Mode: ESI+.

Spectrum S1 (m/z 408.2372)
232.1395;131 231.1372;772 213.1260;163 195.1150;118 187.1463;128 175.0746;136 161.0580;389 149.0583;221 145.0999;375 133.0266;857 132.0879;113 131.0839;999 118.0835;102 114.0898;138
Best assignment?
The ion is C22H34NO6+. Much of the strong signal is not assigned to this ion. tR 245 s.

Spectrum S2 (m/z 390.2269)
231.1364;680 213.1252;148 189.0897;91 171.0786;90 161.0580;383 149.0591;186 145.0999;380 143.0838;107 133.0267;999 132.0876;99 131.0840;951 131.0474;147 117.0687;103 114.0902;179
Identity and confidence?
The ion is C22H32NO5+. Class: Naphthofurans. Confidence 1.00. tR 244 s.
Peak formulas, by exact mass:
- 114.0902 = C6H12NO+
- 117.0687 = C9H9+
- 131.0840 = C10H11+
- 145.0999 = C11H13+
- 149.0591 = C9H9O2+
- 189.0897 = C12H13O2+
- 231.1364 = C15H19O2+ loss of C7H13NO3

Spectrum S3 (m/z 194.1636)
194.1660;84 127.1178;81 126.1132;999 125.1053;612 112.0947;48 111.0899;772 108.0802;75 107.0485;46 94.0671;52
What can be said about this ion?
Ion formula probably C11H20N3+. The call may need more than this one scan. Much of the strong signal is not assigned to this ion. tR 83 s.

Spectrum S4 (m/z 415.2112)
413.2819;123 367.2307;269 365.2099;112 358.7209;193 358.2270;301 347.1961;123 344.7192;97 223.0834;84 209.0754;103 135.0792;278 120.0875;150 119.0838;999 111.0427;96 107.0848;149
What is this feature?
Ion formula probably C22H32NaO6+. Confidence 0.52. tR 274 s.
Peak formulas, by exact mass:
- 107.0848 = C8H11+
- 111.0427 = C6H7O2+
- 135.0792 = C9H11O+
Candidates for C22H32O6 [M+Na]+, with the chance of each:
- CC(=O)OC1(C)C(OC(=O)C2(C)OC2C)CCC2(C)CC(=O)C(=C(C)C)CC21: 0.24
- none of these: 0.76

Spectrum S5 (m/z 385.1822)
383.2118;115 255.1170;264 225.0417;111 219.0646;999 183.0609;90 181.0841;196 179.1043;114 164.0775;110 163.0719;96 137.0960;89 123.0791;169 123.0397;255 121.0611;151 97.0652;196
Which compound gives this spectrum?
Low-mass fragments fit 97.0652 C6H9O+. tR 321 s.

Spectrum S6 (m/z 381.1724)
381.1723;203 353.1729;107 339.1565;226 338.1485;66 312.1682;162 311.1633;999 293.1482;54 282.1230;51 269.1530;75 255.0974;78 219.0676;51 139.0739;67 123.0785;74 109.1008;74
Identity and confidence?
C23H25O5+; most likely C23H24O5 as [M+H]+. No structure assigned. Confidence 0.88. tR 325 s.
Peak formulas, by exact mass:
- 109.1008 = C8H13+
- 139.0739 = C8H11O2+
- 269.1530 = C18H21O2+ loss of C5H4O3
- 311.1633 = C20H23O3+ loss of C3H2O2
- 339.1565 = C21H23O4+ loss of C2H2O
- 353.1729 = C22H25O4+ loss of CO
- 381.1723 = C23H25O5+ precursor
Candidates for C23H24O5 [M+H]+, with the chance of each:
- rotiorin, CCC(C)C=C(C)C=CC1=CC2=CC3=C(C(C)=O)C(=O)OC3(C)C(=O)C2=CO1: 0.35
- CCC(C)C=C(C)C=CC1=CC2=CC(=O)C3(C)OC(=O)C(C(C)=O)=C3C2=CO1: 0.20
- none of these: 0.45

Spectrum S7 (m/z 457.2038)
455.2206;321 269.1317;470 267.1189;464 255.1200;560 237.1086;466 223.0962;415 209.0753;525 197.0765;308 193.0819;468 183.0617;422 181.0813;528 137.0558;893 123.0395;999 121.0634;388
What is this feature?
C20H34NaO10+; most likely C20H34O10 as [M+Na]+. No structure assigned. A better scan would help confirm this. Confidence 0.75. tR 401 s.
Peak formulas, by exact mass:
- 193.0819 = C9H14NaO3+
- 223.0962 = C12H15O4+
- 267.1189 = C12H20NaO5+ loss of C8H14O5

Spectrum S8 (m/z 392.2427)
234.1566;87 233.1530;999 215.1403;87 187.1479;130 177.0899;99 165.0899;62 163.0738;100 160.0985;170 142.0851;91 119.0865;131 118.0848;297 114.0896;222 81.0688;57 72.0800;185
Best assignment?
Tentatively Berkedrimane A, CC(=O)NC(C(=O)OC1CCC(C)(C)C2CC=C3C(=O)OCC3C12C)C(C)C (C22H33NO5, [M+H]+). Class: Naphthofurans. Confidence 0.56. tR 259 s.
Peak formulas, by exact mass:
- 72.0800 = C4H10N+
- 81.0688 = C6H9+
- 118.0848 = C5H12NO2+
- 142.0851 = C7H12NO2+
- 163.0738 = C10H11O2+
- 165.0899 = C10H13O2+
- 177.0899 = C11H13O2+
- 187.1479 = C14H19+
- 233.1530 = C15H21O2+ loss of C7H13NO3
Candidates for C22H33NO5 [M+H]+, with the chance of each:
- Berkedrimane A, CC(=O)NC(C(=O)OC1CCC(C)(C)C2CC=C3C(=O)OCC3C12C)C(C)C: 0.56
- none of these: 0.44

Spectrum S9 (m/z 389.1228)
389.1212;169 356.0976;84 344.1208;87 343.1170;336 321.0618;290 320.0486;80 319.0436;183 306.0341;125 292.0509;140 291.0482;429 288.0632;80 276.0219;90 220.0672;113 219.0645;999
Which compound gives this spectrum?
Ion formula probably C20H21O8+. Confidence 0.80. tR 284 s.
Peak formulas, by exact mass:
- 219.0645 = C12H11O4+ loss of C8H10O4
- 291.0482 = C14H11O7+ loss of C6H10O
- 306.0341 = C14H10O8+•
- 319.0436 = C15H11O8+ loss of C5H10
- 321.0618 = C15H13O8+ loss of C5H8
- 343.1170 = C19H19O6+ loss of CH2O2
- 389.1212 = C20H21O8+ precursor

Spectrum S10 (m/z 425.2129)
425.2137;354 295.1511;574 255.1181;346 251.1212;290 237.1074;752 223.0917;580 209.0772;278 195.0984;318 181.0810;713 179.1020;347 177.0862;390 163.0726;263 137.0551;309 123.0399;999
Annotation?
C20H34NaO8+; most likely C20H34O8 as [M+Na]+. No structure assigned. A better scan would help confirm this. Confidence 0.73. tR 464 s.
Peak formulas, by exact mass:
- 163.0726 = C8H12NaO2+
- 425.2137 = C20H34NaO8+ precursor

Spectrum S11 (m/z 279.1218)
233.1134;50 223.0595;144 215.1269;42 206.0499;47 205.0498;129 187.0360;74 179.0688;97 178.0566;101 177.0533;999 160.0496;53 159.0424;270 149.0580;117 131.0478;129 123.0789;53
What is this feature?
C15H19O5+; most likely C15H18O5 as [M+H]+. No structure assigned. Confidence 0.77. tR 212 s.
Peak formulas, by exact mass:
- 131.0478 = C9H7O+ loss of C6H12O4
- 177.0533 = C10H9O3+ loss of C5H10O2
- 179.0688 = C10H11O3+ loss of C5H8O2
- 205.0498 = C11H9O4+ loss of C4H10O
- 223.0595 = C11H11O5+ loss of C4H8

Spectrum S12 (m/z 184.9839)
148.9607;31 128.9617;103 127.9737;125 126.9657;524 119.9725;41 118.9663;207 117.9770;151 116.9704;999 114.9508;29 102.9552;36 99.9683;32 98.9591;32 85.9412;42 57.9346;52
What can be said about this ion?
Reads as inorganic or metal-containing ion. Confidence 0.80. tR 561 s.

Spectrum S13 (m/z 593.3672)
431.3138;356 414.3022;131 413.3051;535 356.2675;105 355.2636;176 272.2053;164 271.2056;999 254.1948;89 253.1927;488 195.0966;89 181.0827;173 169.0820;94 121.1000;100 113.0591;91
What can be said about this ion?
C33H53O9+; most likely C33H52O9 as [M+H]+. No structure assigned. Class: Steroids and steroid derivatives. Confidence 0.89. tR 250 s.
Peak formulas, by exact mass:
- 113.0591 = C6H9O2+
- 121.1000 = C9H13+
- 253.1927 = C19H25+
- 271.2056 = C19H27O+
- 355.2636 = C24H35O2+
- 356.2675 = C24H36O2+•
- 413.3051 = C27H41O3+ loss of C6H12O6
- 431.3138 = C27H43O4+ loss of C6H10O5

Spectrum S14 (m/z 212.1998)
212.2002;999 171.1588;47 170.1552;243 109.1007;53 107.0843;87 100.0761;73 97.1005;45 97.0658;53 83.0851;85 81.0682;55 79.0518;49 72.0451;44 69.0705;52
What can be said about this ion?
[M+H]+ of C13H25NO, probably N-Ethyl-4-menthane-3-carboxamide, CCNC(=O)C1CC(C)CCC1C(C)C. Class: Prenol lipids. Confidence 0.82. tR 263 s.
Peak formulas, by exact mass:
- 69.0705 = C5H9+ loss of C8H17NO
- 72.0451 = C3H6NO+ loss of C10H20
- 83.0851 = C6H11+ loss of C7H15NO
- 97.0658 = C6H9O+ loss of C7H17N
- 97.1005 = C7H13+ loss of C6H13NO
- 100.0761 = C5H10NO+ loss of C8H16
- 107.0843 = C8H11+ loss of C5H15NO
- 109.1007 = C8H13+ loss of C5H13NO
- 212.2002 = C13H26NO+ precursor
Candidates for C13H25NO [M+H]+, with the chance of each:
- N-Ethyl-4-menthane-3-carboxamide, CCNC(=O)C1CC(C)CCC1C(C)C: 0.82
- none of these: 0.18

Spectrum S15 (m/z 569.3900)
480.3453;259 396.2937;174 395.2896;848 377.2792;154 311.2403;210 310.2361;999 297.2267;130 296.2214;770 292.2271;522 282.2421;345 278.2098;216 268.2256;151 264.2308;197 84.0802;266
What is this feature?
Ion formula probably C29H53N4O7+. Confidence 0.67. tR 238 s.
Peak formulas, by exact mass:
- 84.0802 = C5H10N+
- 264.2308 = C17H30NO+
- 268.2256 = C16H30NO2+
- 278.2098 = C17H28NO2+
- 282.2421 = C17H32NO2+
- 292.2271 = C18H30NO2+
- 296.2214 = C17H30NO3+
- 310.2361 = C18H32NO3+
- 377.2792 = C22H37N2O3+ loss of C7H16N2O4
- 395.2896 = C22H39N2O4+ loss of C7H14N2O3

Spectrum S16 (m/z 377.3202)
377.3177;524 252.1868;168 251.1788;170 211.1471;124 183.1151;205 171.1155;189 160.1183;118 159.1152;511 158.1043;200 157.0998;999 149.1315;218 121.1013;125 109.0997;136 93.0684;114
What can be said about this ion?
Ion formula probably C28H41+. Confidence 0.75. tR 355 s.
Peak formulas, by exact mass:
- 109.0997 = C8H13+
- 121.1013 = C9H13+
- 149.1315 = C11H17+
- 157.0998 = C12H13+
- 171.1155 = C13H15+
- 183.1151 = C14H15+ loss of C14H26
- 211.1471 = C16H19+ loss of C12H22
- 251.1788 = C19H23+ loss of C9H18
- 252.1868 = C19H24+•
- 377.3177 = C28H41+ precursor

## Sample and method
Species: Myrmecridium schulzeri
Instrument: impact HD
Preparation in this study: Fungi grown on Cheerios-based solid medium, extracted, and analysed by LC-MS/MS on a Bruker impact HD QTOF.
Medium: Cheerios-based medium
Material: fungal culture extract
Title: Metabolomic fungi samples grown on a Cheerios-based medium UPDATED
